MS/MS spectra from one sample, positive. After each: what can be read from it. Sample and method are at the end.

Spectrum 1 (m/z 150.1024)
abundant (>50%): 150.1023 [precursor] | less abundant (15-50%): 86.0601,109.0760 [C6H9N2+ (loss of C2H3N)],110.0839,133.0759 [C8H9N2+ (loss of NH3)] | low abundance (<15%): 58.0655 [C3H8N+ (loss of C5H4N2)],67.0294 [C3H3N2+ (loss of C5H9N)],68.0498 [C4H6N+ (loss of C4H6N2)],69.0449 [C3H5N2+ (loss of C5H7N)],80.0495 [C5H6N+ (loss of C3H6N2)],81.0448,82.0650,83.0603 [C4H7N2+ (loss of C4H5N)],87.0041,91.0542 [C7H7+ (loss of CH5N3)],105.0697,108.0441,108.0555 [C5H6N3+ (loss of C3H6)],108.0806 [C7H10N+ (loss of CH2N2)],110.0600,110.0711 [C5H8N3+ (loss of C3H4)],122.0593,122.0707,123.0556,123.0916 [C7H11N2+ (loss of HCN)],126.0547,126.0653,133.0310,134.0713 [C7H8N3+ (loss of CH4)],145.8249
-> Composition C8H12N3+; not identified further. Retention time: 560 s.

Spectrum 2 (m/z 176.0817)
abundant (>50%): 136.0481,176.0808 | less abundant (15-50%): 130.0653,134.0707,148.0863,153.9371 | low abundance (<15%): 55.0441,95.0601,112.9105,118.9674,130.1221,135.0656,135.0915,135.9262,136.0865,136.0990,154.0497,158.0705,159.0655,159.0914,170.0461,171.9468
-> Composition C9H10N3O+; not identified further. This scan alone may not settle the call. Retention time: 557 s.

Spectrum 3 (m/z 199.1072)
abundant (>50%): 74.0967 [C4H12N+] | less abundant (15-50%): 80.9481,100.0756 [C5H10NO+ (loss of C4H5NO2)],132.9906,152.0815,158.1538,163.0864 [C9H11N2O+ (loss of 2 H2O)],181.0965 [C9H13N2O2+ (loss of H2O)],199.1068 [precursor] | low abundance (<15%): 52.9085,66.0195,82.9450,83.0857 [C6H11+],86.0964 [C5H12N+],102.0903,114.0660,114.9802,121.0761 [C7H9N2+ (loss of C2H6O3)],130.9741,135.0914 [C8H11N2+ (loss of CH2O2 + H2O)],148.9849,152.1078,168.1072,171.0880,176.9795,181.0724
-> C9H15N2O3+; most likely C9H14N2O3 as [M+H]+. No structure assigned. Retention time: 556 s.
Structure candidates for C9H14N2O3 [M+H]+, most likely first: 49% 2-Methyl-3-(2',3',4'-trihydroxybutyl)pyrazine, Cc1nccnc1CC(O)C(O)CO | 51% none of these

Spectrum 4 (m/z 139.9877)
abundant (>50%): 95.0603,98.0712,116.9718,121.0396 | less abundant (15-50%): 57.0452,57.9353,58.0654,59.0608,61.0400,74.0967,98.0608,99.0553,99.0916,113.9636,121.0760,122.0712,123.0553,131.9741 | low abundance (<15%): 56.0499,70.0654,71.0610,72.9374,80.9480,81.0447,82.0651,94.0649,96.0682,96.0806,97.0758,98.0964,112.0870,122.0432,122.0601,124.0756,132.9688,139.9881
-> Formula: undetermined. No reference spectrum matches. Retention time: 559 s.

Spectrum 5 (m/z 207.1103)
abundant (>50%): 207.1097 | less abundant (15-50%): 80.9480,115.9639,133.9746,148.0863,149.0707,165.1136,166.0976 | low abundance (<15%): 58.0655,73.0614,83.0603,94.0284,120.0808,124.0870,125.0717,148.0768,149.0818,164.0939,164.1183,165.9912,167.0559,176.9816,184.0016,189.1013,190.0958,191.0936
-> By mass alone: 166.0976 C8H12N3O+, 165.1136 C8H13N4+, 148.0863 C8H10N3+, 83.0603 C4H7N2+, 58.0655 C3H8N+. Formula: undetermined. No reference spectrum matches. Retention time: 561 s.

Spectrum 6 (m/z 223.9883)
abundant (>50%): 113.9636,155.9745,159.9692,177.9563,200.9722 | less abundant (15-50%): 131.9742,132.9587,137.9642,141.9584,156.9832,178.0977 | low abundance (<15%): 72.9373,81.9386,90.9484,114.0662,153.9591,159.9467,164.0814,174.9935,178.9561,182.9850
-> Reads as inorganic or metal-containing ion. Retention time: 553 s.

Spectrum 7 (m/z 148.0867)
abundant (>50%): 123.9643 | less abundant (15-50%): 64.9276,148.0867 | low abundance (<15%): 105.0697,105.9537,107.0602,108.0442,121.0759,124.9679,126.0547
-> Composition C8H10N3+; not identified further. Possibly formed in the source. Some main peaks are unassigned, so the spectrum may be mixed. Retention time: 564 s.

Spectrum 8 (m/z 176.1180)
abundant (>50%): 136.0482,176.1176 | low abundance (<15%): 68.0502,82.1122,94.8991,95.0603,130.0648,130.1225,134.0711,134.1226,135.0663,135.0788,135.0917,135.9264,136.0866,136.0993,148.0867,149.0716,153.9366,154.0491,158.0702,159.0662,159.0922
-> Ion formula probably C10H14N3+. Retention time: 564 s.

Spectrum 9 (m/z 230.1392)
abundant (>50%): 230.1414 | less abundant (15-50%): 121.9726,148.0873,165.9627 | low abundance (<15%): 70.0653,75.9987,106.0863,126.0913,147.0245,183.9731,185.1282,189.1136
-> By mass alone: 126.0913 C7H12NO+, 106.0863 C4H12NO2+, 70.0653 C4H8N+. Possible markers: 70.0653 (proline immonium). Formula: undetermined. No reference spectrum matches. Retention time: 568 s.

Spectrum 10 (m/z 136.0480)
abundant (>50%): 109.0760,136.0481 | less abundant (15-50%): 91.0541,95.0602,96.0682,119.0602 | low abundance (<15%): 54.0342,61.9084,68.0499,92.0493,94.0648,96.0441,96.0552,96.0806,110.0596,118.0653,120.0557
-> By mass alone: 96.0552 C4H6N3+. Formula: undetermined. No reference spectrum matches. Retention time: 556 s.

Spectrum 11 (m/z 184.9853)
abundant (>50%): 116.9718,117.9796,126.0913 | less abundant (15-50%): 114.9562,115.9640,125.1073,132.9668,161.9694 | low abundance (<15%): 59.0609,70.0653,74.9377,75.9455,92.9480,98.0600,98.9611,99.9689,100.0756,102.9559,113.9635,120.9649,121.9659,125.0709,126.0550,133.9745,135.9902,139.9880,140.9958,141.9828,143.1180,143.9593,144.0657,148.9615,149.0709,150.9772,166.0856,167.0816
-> Reads as inorganic or metal-containing ion. Retention time: 547 s.

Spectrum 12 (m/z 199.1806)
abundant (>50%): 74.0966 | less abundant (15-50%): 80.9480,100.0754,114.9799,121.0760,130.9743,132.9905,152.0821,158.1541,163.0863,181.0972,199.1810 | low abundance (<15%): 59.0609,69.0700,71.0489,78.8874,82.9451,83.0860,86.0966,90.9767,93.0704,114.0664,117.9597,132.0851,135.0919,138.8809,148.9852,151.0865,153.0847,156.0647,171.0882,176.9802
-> Ion formula probably C11H23N2O+. Retention time: 550 s.

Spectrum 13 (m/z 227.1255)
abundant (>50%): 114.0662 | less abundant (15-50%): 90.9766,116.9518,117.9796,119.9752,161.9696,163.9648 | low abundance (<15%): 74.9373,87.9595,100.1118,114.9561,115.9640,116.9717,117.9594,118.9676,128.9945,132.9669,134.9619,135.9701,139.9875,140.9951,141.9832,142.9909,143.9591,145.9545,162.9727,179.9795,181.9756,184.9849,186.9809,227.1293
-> Reads as inorganic or metal-containing ion. Retention time: 566 s.

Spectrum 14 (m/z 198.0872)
abundant (>50%): 152.0818 [C7H10N3O+ (loss of CH2O2)] | less abundant (15-50%): 74.0966,80.9479,115.9640,198.0877 [precursor] | low abundance (<15%): 59.0606 [C2H7N2+],76.9712,91.9297,95.0491 [C6H7O+],113.9635,114.0660 [C4H8N3O+ (loss of C4H4O2)],121.0765 [C7H9N2+ (loss of CH3NO3)],131.9737,132.9903,163.0862,163.1359,190.0769
-> [M+H]+ of C8H11N3O3, probably N-Acetylhistidine, CC(=O)NC(Cc1cnc[nH]1)C(=O)O. Retention time: 555 s.
Structure candidates for C8H11N3O3 [M+H]+, most likely first: 70% N-Acetylhistidine, CC(=O)NC(Cc1cnc[nH]1)C(=O)O | 6% 2-[(1,5-dimethylpyrazole-3-carbonyl)amino]acetic acid, Cc1cc(C(=O)NCC(=O)O)nn1C | 24% none of these

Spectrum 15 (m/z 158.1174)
abundant (>50%): 112.1120 [C7H14N+ (loss of CH2O2)],114.0662 | less abundant (15-50%): 56.0500 [C3H6N+],58.0656 [C3H8N+],70.0655 [C4H8N+ (loss of C4H8O2)],83.0492 [C5H7O+ (loss of C3H9NO)],86.0966 [C5H12N+ (loss of C3H4O2)],90.9768,98.0600 [C5H8NO+ (loss of C3H8O)],102.0549 [C4H8NO2+ (loss of C4H8)],102.0915 [C5H12NO+ (loss of C3H4O)],158.1171 [precursor] | low abundance (<15%): 50.0358,55.0547 [C4H7+],57.0704 [C4H9+],59.0608,60.0450,69.0700 [C5H9+ (loss of C3H7NO2)],71.0607,71.0858 [C5H11+ (loss of C3H5NO2)],72.0811 [C4H10N+ (loss of C4H6O2)],78.0110,83.0854,84.0808 [C5H10N+ (loss of C3H6O2)],85.0399,86.0601,98.0711,98.0967 [C6H12N+ (loss of C2H4O2)],99.0552,112.0755 [C6H10NO+ (loss of C2H6O)],115.0695,115.0863,116.0707,140.0701,144.9190,155.9107
-> C8H16NO2+; most likely C8H15NO2 as [M+H]+. No structure assigned. Retention time: 555 s.

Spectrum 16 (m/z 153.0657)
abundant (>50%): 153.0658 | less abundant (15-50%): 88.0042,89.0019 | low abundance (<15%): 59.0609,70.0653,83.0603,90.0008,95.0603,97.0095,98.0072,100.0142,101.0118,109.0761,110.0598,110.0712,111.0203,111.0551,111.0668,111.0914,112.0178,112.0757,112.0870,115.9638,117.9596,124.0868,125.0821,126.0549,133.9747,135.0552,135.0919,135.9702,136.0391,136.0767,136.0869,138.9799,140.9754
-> C7H9N2O2+; most likely C7H8N2O2 as [M+H]+. No structure assigned. Retention time: 562 s.

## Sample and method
Species: Homo sapiens
Instrument: Q Exactive
Preparation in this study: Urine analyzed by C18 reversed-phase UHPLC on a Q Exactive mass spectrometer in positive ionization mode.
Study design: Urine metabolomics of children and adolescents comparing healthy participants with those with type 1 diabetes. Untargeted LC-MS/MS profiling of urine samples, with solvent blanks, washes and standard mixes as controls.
Sample metadata: material: urine; method: C18 RP-UHPLC positive mode, Q Exactive; clinical group: type 1 diabetes
Title: SEED Grants - - Urine
